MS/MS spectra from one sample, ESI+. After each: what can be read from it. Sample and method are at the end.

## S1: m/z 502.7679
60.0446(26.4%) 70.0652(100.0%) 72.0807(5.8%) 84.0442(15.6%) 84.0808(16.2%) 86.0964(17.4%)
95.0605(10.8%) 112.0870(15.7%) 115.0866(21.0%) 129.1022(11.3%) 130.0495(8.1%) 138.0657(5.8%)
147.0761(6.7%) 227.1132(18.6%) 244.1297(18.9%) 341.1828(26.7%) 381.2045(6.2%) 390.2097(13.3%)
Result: Fragments with one fitting formula: 147.0761 C5H11N2O3+, 138.0657 C6H8N3O+, 130.0495 C5H8NO3+, 115.0866 C5H11N2O+, 95.0605 C5H7N2+, 86.0964 C5H12N+, 84.0808 C5H10N+, 84.0442 C4H6NO+, 72.0807 C4H10N+, 70.0652 C4H8N+, 60.0446 C2H6NO+. Elutes at 164 s.

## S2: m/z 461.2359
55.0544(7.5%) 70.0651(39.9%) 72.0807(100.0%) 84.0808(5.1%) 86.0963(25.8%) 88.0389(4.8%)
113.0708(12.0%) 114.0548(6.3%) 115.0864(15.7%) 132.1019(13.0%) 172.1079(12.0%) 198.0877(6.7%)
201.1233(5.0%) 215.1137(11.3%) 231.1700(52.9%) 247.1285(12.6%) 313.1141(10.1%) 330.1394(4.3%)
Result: C18H33N6O8+; most likely C18H32N6O8 as [M+H]+. No structure assigned. A better scan would help confirm this. Elutes at 185 s.
Peaks:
  55.0544 C4H7+
  70.0651 C4H8N+
  72.0807 C4H10N+
  84.0808 C5H10N+
  86.0963 C5H12N+
  88.0389 C3H6NO2+
  113.0708 C5H9N2O+
  114.0548 C5H8NO2+
  115.0864 C5H11N2O+
  132.1019 C6H14NO2+
  172.1079 C7H14N3O2+
  198.0877 C8H12N3O3+
  201.1233 C9H17N2O3+
  215.1137 C8H15N4O3+
  231.1700 C11H23N2O3+
  247.1285 C10H19N2O5+
  313.1141 C12H17N4O6+
  330.1394 C12H20N5O6+

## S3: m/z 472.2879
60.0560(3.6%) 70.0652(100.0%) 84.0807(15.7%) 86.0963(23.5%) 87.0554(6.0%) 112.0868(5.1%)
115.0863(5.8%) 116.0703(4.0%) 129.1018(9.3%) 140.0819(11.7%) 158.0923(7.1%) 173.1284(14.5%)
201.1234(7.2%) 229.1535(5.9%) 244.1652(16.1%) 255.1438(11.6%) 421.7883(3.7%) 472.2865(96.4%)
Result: Fragments with one fitting formula: 158.0923 C6H12N3O2+, 115.0863 C5H11N2O+, 112.0868 C5H10N3+, 87.0554 C3H7N2O+, 86.0963 C5H12N+, 84.0807 C5H10N+, 70.0652 C4H8N+. Elutes at 169 s.

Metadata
Organism or sample type: Homo sapiens
Instrument: Q Exactive
Clinical group: cystic fibrosis
Treatment: before Trikafta
Data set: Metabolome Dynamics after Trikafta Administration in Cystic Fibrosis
Keywords: Cystic fibrosis, TRIKAFTA
